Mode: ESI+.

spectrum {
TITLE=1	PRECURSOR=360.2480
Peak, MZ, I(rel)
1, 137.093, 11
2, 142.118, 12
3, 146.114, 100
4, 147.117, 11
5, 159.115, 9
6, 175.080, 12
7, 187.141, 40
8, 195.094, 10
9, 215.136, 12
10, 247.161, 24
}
Ion formula C17H34N3O5+; adduct and structure open. This scan alone may not settle the call. Retention time: 3.4 min.

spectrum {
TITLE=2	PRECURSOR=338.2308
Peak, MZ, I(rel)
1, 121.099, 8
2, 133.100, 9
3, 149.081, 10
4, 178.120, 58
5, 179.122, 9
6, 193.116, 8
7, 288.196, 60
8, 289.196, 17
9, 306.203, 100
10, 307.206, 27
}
Unassigned. Retention time: 4.0 min.

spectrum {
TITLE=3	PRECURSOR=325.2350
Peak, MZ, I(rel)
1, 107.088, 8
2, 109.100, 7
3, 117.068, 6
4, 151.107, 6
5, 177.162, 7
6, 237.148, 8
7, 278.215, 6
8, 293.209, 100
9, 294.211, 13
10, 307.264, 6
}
Precursor loses CH4O to 293.209. Fragments with one fitting formula: 109.100 C8H13+. Retention time: 6.6 min.

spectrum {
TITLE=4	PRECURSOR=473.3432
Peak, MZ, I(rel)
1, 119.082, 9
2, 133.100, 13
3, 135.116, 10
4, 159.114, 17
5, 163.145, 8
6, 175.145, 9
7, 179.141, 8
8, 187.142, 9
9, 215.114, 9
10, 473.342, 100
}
Fragments with one fitting formula: 135.116 C10H15+. Retention time: 6.8 min.

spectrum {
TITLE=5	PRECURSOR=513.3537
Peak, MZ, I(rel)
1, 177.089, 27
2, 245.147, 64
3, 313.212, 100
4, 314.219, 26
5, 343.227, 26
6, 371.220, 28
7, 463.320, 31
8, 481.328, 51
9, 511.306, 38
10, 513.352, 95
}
Best ion formula, uncertain: C30H50NaO5+. Retention time: 7.0 min.

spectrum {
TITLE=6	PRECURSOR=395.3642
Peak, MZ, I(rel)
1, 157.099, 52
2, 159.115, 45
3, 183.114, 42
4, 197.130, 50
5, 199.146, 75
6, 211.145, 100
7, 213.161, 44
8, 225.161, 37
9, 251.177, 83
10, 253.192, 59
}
Best ion formula, uncertain: C29H47+. This scan alone may not settle the call. Much of the strong signal is not assigned to this ion. Retention time: 7.2 min.

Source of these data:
Sample origin: Atta texana
Acquired on: maXis
Method: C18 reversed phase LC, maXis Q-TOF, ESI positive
Extract: dichloromethane-methanol (2:1)
Setting: fungus garden layer A
Material: fungus garden
Dataset: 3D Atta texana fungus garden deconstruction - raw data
Tags: Atta texana, Fungus-growing Atta texana
Repository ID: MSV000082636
